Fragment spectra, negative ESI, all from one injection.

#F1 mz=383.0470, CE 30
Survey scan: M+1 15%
• 173.008 / 100% [C6H5O6-]
• 112.987 / 61% [C4HO4-]
• 142.998 / 52% [C5H3O5-]
• 99.008 / 51% [C4H3O3-]
• 129.019 / 42% [C5H5O4-]
• 61.987 / 25%
• 111.008 / 23% [C5H3O3-]
• 191.018 / 19% [C6H7O7- loss of C6H8O7]
• 71.013 / 11% [C3H3O2-]
• 83.012 / 7% [C4H3O2-]
• 85.028 / 7% [C4H5O2-]
• 175.024 / 6% [C6H7O6-]
• 57.033 / 6% [C3H5O-]
• 147.030 / 5%
Annotation: Tentative composition C12H15O14-. Retention 4.2 min.

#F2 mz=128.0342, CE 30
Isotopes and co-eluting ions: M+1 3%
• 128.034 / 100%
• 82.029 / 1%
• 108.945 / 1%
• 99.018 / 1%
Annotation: Tentative composition C5H6NO3-. Retention 4.2 min.

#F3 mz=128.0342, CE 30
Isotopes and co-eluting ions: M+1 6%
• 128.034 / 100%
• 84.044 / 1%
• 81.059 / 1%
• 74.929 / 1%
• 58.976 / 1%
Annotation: Tentative composition C5H6NO3-. A better scan would help confirm this. Retention 4.3 min.

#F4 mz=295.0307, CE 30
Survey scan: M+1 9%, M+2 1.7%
• 103.003 / 100% [C3H3O4- loss of C6H8O7]
• 59.013 / 29% [C2H3O2-]
Annotation: Tentative composition C9H11O11-. A better scan would help confirm this. Retention 4.3 min.
Ranked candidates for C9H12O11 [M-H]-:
  O=C1OC(O)(CO)C(=O)OC(O)(CO)C(=O)OC1CO, p=0.19
  O=COC1OC(OC(C(=O)O)C(=O)O)C(O)C(O)C1O, p=0.06
  none of these, p=0.75

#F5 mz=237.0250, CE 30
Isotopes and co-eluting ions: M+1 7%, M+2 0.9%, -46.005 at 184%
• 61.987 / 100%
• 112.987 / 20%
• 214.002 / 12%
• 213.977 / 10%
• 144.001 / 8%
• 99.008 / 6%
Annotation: Reads as inorganic or metal-containing ion. Retention 4.3 min.

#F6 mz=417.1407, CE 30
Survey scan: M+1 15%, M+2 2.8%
• 209.082 / 100% [C11H13O4-]
• 194.058 / 29%
• 187.229 / 7%
• 65.969 / 6%
Annotation: Tentatively Syringin, COc1cc(C=CCO)cc(OC)c1OC1OC(CO)C(O)C(O)C1O or a related isomer (C17H24O9, [M+HCOO]-). Class: Organooxygen compounds. A better scan would help confirm this. Retention 4.3 min.
Ranked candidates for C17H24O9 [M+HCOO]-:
  Syringin, COc1cc(C=CCO)cc(OC)c1OC1OC(CO)C(O)C(O)C1O, p=0.27
  COc1cc(C=CCO)c(OC)c(OC2OC(CO)C(O)C(O)C2O)c1, p=0.03
  none of these, p=0.70

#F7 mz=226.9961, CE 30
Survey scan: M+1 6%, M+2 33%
• 99.008 / 100% [C4H3O3- loss of C2H5ClO4]
• 112.987 / 77% [C4HO4- loss of C2H7ClO3]
• 111.008 / 41% [C5H3O3- loss of CH5ClO4]
• 173.008 / 29% [C6H5O6- loss of H3ClO]
• 129.018 / 21% [C5H5O4- loss of CH3ClO3]
• 226.995 / 15% [precursor]
• 71.012 / 14% [C3H3O2- loss of C3H5ClO5]
• 57.033 / 13% [C3H5O- loss of C3H3ClO6]
• 85.028 / 11% [C4H5O2- loss of C2H3ClO5]
• 83.013 / 9% [C4H3O2- loss of C2H5ClO5]
• 142.997 / 7% [C5H3O5- loss of CH5ClO2]
• 73.028 / 4% [C3H5O2- loss of C3H3ClO5]
• 191.020 / 4% [C6H7O7- loss of HCl]
Annotation: Likely formula C6H9ClO7 ([M-H]-, ion C6H8ClO7-). Retention 4.3 min.
Ranked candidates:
  O=C1OC(C(O)CO)C2(O)OC12O as [M+Cl]-, p=0.08
  5-[(1S)-1,2-dihydroxyethyl]-4-hydroperoxyoxolane-2,3-dione, O=C1OC(C(O)CO)C(OO)C1=O as [M+Cl]-, p=0.07
  5-[(1S)-1,2-dihydroxyethyl]-3,3-dihydroxyoxolane-2,4-dione, O=C1OC(C(O)CO)C(=O)C1(O)O as [M+Cl]-, p=0.06
  O=C(O)C(O)C(O)C(Cl)C(O)C(=O)O as [M-H]- (in silico), p=0.04
  none of these, p=0.75

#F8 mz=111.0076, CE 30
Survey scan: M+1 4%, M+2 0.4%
• 83.013 / 100% [C4H3O2- loss of CO]
• 55.018 / 28% [C3H3O- loss of C2O2]
• 111.008 / 16% [precursor]
Annotation: Likely formula C5H4O3 ([M-H]-, ion C5H3O3-). A better scan would help confirm this. Retention 4.4 min.

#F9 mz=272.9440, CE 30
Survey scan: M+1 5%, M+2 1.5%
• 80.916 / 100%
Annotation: Reads as inorganic or metal-containing ion. A better scan would help confirm this. Retention 4.4 min.

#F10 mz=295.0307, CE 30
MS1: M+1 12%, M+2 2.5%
• 103.003 / 100% [C3H3O4- loss of C6H8O7]
• 59.013 / 34% [C2H3O2-]
Annotation: Tentative composition C9H11O11-. Retention 4.4 min.
Ranked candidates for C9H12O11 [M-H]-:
  O=C1OC(O)(CO)C(=O)OC(O)(CO)C(=O)OC1CO, p=0.07
  O=COC1OC(OC(C(=O)O)C(=O)O)C(O)C(O)C1O, p=0.07
  none of these, p=0.86

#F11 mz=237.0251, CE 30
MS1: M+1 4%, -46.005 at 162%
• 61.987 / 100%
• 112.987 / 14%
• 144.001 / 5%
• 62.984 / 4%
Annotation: Reads as inorganic or metal-containing ion. Retention 4.4 min.

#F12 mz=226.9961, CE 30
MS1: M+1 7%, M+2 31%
• 99.008 / 100% [C4H3O3- loss of C2H5ClO4]
• 112.987 / 74% [C4HO4- loss of C2H7ClO3]
• 111.008 / 39% [C5H3O3- loss of CH5ClO4]
• 173.008 / 28% [C6H5O6- loss of H3ClO]
• 129.018 / 23% [C5H5O4- loss of CH3ClO3]
• 71.013 / 16% [C3H3O2- loss of C3H5ClO5]
• 57.033 / 14% [C3H5O- loss of C3H3ClO6]
• 226.996 / 13% [precursor]
• 85.028 / 12% [C4H5O2- loss of C2H3ClO5]
• 83.013 / 11% [C4H3O2- loss of C2H5ClO5]
• 142.998 / 10% [C5H3O5- loss of CH5ClO2]
• 73.028 / 5% [C3H5O2- loss of C3H3ClO5]
Annotation: Likely formula C6H9ClO7 ([M-H]-, ion C6H8ClO7-). Retention 4.4 min.
Ranked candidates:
  O=C1OC(C(O)CO)C2(O)OC12O as [M+Cl]-, p=0.08
  5-[(1S)-1,2-dihydroxyethyl]-4-hydroperoxyoxolane-2,3-dione, O=C1OC(C(O)CO)C(OO)C1=O as [M+Cl]-, p=0.07
  5-[(1S)-1,2-dihydroxyethyl]-3,3-dihydroxyoxolane-2,4-dione, O=C1OC(C(O)CO)C(=O)C1(O)O as [M+Cl]-, p=0.06
  O=C(O)C(O)C(O)C(Cl)C(O)C(=O)O as [M-H]- (in silico), p=0.04
  none of these, p=0.75

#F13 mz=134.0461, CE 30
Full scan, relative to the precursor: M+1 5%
• 134.046 / 100% [precursor]
• 107.035 / 23% [C4H3N4- loss of HCN]
• 92.024 / 6% [C4H2N3- loss of CH2N2]
Annotation: Likely formula C5H5N5 ([M-H]-, ion C5H4N5-). A better scan would help confirm this. Retention 4.4 min.
Ranked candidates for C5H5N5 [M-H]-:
  Adenine, Nc1nc[nH]c2ncnc1-2, p=0.26
  1H-Pyrazolo[3,4-d]pyrimidin-4-amine, Nc1ncnc2[nH]ncc12, p=0.06
  none of these, p=0.68

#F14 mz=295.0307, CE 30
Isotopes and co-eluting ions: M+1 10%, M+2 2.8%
• 103.003 / 100% [C3H3O4- loss of C6H8O7]
• 59.012 / 35% [C2H3O2-]
• 213.938 / 5%
Annotation: Tentative composition C9H11O11-. A better scan would help confirm this. Retention 4.4 min.
Ranked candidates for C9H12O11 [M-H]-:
  O=C1OC(O)(CO)C(=O)OC(O)(CO)C(=O)OC1CO, p=0.10
  O=COC1OC(OC(C(=O)O)C(=O)O)C(O)C(O)C1O, p=0.05
  none of these, p=0.85

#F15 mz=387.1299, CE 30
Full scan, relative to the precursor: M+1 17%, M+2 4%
• 179.071 / 100% [C10H11O3-]
• 207.066 / 24%
• 146.036 / 9%
• 217.162 / 4%
• 164.047 / 4%
Annotation: Likely formula C17H24O10 ([M-H]-, ion C17H23O10-). Retention 4.4 min.

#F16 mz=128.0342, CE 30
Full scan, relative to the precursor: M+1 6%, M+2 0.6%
• 128.034 / 100% [precursor]
• 82.028 / 2% [C4H4NO- loss of CH2O2]
• 86.094 / 1%
Annotation: Tentative composition C5H6NO3-. A better scan would help confirm this. Retention 4.4 min.

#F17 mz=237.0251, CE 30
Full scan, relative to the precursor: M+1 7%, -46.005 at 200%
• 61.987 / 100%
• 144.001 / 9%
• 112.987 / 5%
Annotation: Reads as inorganic or metal-containing ion. Retention 4.4 min.

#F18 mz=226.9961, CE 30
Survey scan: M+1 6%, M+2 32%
• 99.008 / 100% [C4H3O3- loss of C2H5ClO4]
• 112.987 / 74% [C4HO4- loss of C2H7ClO3]
• 111.008 / 40% [C5H3O3- loss of CH5ClO4]
• 173.009 / 30% [C6H5O6- loss of H3ClO]
• 129.018 / 23% [C5H5O4- loss of CH3ClO3]
• 71.013 / 16% [C3H3O2- loss of C3H5ClO5]
• 85.028 / 14% [C4H5O2- loss of C2H3ClO5]
• 226.996 / 14% [precursor]
• 57.033 / 12% [C3H5O- loss of C3H3ClO6]
• 83.013 / 11% [C4H3O2- loss of C2H5ClO5]
• 142.998 / 10% [C5H3O5- loss of CH5ClO2]
• 73.028 / 5% [C3H5O2- loss of C3H3ClO5]
• 191.019 / 4% [C6H7O7- loss of HCl]
Annotation: Likely formula C6H9ClO7 ([M-H]-, ion C6H8ClO7-). Retention 4.5 min.
Ranked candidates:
  O=C1OC(C(O)CO)C2(O)OC12O as [M+Cl]-, p=0.08
  5-[(1S)-1,2-dihydroxyethyl]-4-hydroperoxyoxolane-2,3-dione, O=C1OC(C(O)CO)C(OO)C1=O as [M+Cl]-, p=0.07
  5-[(1S)-1,2-dihydroxyethyl]-3,3-dihydroxyoxolane-2,4-dione, O=C1OC(C(O)CO)C(=O)C1(O)O as [M+Cl]-, p=0.06
  O=C(O)C(O)C(O)C(Cl)C(O)C(=O)O as [M-H]- (in silico), p=0.04
  none of these, p=0.75

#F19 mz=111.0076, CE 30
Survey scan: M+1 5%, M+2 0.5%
• 83.013 / 100% [C4H3O2- loss of CO]
• 55.018 / 24% [C3H3O- loss of C2O2]
• 111.008 / 17% [precursor]
Annotation: Likely formula C5H4O3 ([M-H]-, ion C5H3O3-). A better scan would help confirm this. Retention 4.5 min.

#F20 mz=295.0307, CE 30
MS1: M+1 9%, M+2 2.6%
• 103.003 / 100% [C3H3O4- loss of C6H8O7]
• 59.013 / 34% [C2H3O2-]
Annotation: Tentative composition C9H11O11-. A better scan would help confirm this. Retention 4.5 min.
Ranked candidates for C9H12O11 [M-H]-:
  O=C1OC(O)(CO)C(=O)OC(O)(CO)C(=O)OC1CO, p=0.10
  O=COC1OC(OC(C(=O)O)C(=O)O)C(O)C(O)C1O, p=0.05
  none of these, p=0.85

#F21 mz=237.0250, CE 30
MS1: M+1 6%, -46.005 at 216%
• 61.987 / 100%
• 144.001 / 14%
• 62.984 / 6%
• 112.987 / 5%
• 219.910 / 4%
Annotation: Reads as inorganic or metal-containing ion. Retention 4.5 min.

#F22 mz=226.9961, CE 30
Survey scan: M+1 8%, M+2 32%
• 99.008 / 100% [C4H3O3- loss of C2H5ClO4]
• 112.987 / 79% [C4HO4- loss of C2H7ClO3]
• 111.008 / 36% [C5H3O3- loss of CH5ClO4]
• 173.008 / 22% [C6H5O6- loss of H3ClO]
• 129.018 / 21% [C5H5O4- loss of CH3ClO3]
• 71.013 / 17% [C3H3O2- loss of C3H5ClO5]
• 57.033 / 13% [C3H5O- loss of C3H3ClO6]
• 85.028 / 12% [C4H5O2- loss of C2H3ClO5]
• 226.996 / 10% [precursor]
• 83.013 / 10% [C4H3O2- loss of C2H5ClO5]
• 142.998 / 9% [C5H3O5- loss of CH5ClO2]
• 73.028 / 5% [C3H5O2- loss of C3H3ClO5]
• 191.019 / 4% [C6H7O7- loss of HCl]
Annotation: Likely formula C6H9ClO7 ([M-H]-, ion C6H8ClO7-). Retention 4.5 min.
Ranked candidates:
  O=C1OC(C(O)CO)C2(O)OC12O as [M+Cl]-, p=0.08
  5-[(1S)-1,2-dihydroxyethyl]-4-hydroperoxyoxolane-2,3-dione, O=C1OC(C(O)CO)C(OO)C1=O as [M+Cl]-, p=0.07
  5-[(1S)-1,2-dihydroxyethyl]-3,3-dihydroxyoxolane-2,4-dione, O=C1OC(C(O)CO)C(=O)C1(O)O as [M+Cl]-, p=0.06
  O=C(O)C(O)C(O)C(Cl)C(O)C(=O)O as [M-H]- (in silico), p=0.04
  none of these, p=0.75

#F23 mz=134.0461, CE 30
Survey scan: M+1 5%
• 134.046 / 100% [precursor]
• 107.035 / 25% [C4H3N4- loss of HCN]
• 92.024 / 5% [C4H2N3- loss of CH2N2]
Annotation: Likely formula C5H5N5 ([M-H]-, ion C5H4N5-). A better scan would help confirm this. Retention 4.5 min.
Ranked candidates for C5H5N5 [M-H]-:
  Adenine, Nc1nc[nH]c2ncnc1-2, p=0.29
  1H-Pyrazolo[3,4-d]pyrimidin-4-amine, Nc1ncnc2[nH]ncc12, p=0.06
  none of these, p=0.65

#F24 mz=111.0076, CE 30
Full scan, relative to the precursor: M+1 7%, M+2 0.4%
• 83.013 / 100% [C4H3O2- loss of CO]
• 55.018 / 24% [C3H3O- loss of C2O2]
• 111.008 / 20% [precursor]
Annotation: Likely formula C5H4O3 ([M-H]-, ion C5H3O3-). Retention 4.5 min.
Ranked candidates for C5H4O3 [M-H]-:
  3-hydroxy-2H-pyran-2-one, O=c1occcc1O, p=0.10
  3-Hydroxy-4H-pyran-4-one, O=c1ccocc1O, p=0.07
  4-hydroxyfuran-3-carbaldehyde, O=Cc1cocc1O, p=0.06
  5-hydroxyfuran-2-carbaldehyde, O=Cc1ccc(O)o1, p=0.04
  5-oxo-2H-furan-3-carbaldehyde, O=CC1=CC(=O)OC1, p=0.03
  none of these, p=0.70

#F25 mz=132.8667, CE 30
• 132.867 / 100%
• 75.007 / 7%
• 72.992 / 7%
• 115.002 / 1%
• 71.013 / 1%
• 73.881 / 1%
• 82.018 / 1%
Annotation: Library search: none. No formula scored well. The spectrum may be mixed. Retention 4.5 min.

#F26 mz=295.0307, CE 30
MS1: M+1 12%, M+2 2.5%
• 103.003 / 100% [C3H3O4- loss of C6H8O7]
• 59.013 / 31% [C2H3O2-]
Annotation: Tentative composition C9H11O11-. A better scan would help confirm this. Retention 4.5 min.
Ranked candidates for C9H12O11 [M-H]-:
  O=COC1OC(OC(C(=O)O)C(=O)O)C(O)C(O)C1O, p=0.17
  O=C1OC(O)(CO)C(=O)OC(O)(CO)C(=O)OC1CO, p=0.07
  none of these, p=0.76

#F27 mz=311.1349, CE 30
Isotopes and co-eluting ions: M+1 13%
• 105.018 / 100% [C3H5O4-]
• 265.129 / 42% [C11H21O7- loss of CH2O2]
• 71.013 / 35% [C3H3O2-]
• 161.045 / 35% [C6H9O5- loss of C6H14O4]
• 113.023 / 24% [C5H5O3- loss of C7H18O6]
Annotation: Ion formula C12H23O9-; adduct and structure open. A better scan would help confirm this. Retention 4.6 min.

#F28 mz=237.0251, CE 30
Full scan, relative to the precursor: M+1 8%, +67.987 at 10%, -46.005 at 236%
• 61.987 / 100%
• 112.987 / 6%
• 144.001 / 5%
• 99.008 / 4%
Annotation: Reads as inorganic or metal-containing ion. Retention 4.6 min.

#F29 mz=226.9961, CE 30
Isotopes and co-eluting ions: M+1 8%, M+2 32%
• 99.008 / 100% [C4H3O3- loss of C2H5ClO4]
• 112.987 / 76% [C4HO4- loss of C2H7ClO3]
• 111.008 / 39% [C5H3O3- loss of CH5ClO4]
• 173.008 / 32% [C6H5O6- loss of H3ClO]
• 129.018 / 23% [C5H5O4- loss of CH3ClO3]
• 71.012 / 15% [C3H3O2- loss of C3H5ClO5]
• 57.033 / 13% [C3H5O- loss of C3H3ClO6]
• 85.028 / 13% [C4H5O2- loss of C2H3ClO5]
• 226.996 / 11% [precursor]
• 83.013 / 11% [C4H3O2- loss of C2H5ClO5]
• 142.998 / 8% [C5H3O5- loss of CH5ClO2]
• 73.028 / 5% [C3H5O2- loss of C3H3ClO5]
• 191.020 / 4% [C6H7O7- loss of HCl]
Annotation: Likely formula C6H9ClO7 ([M-H]-, ion C6H8ClO7-). Retention 4.6 min.
Ranked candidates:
  O=C1OC(C(O)CO)C2(O)OC12O as [M+Cl]-, p=0.08
  5-[(1S)-1,2-dihydroxyethyl]-4-hydroperoxyoxolane-2,3-dione, O=C1OC(C(O)CO)C(OO)C1=O as [M+Cl]-, p=0.07
  5-[(1S)-1,2-dihydroxyethyl]-3,3-dihydroxyoxolane-2,4-dione, O=C1OC(C(O)CO)C(=O)C1(O)O as [M+Cl]-, p=0.06
  O=C(O)C(O)C(O)C(Cl)C(O)C(=O)O as [M-H]- (in silico), p=0.04
  none of these, p=0.75

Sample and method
Organism or sample type: Arabidopsis thaliana
Instrument: Thermo Q Exactive HF hybrid Orbitrap
Method: HILIC amide, negative mode
Material: plant tissue
Title: Arabidopsis Nit1 knockout metabolomics
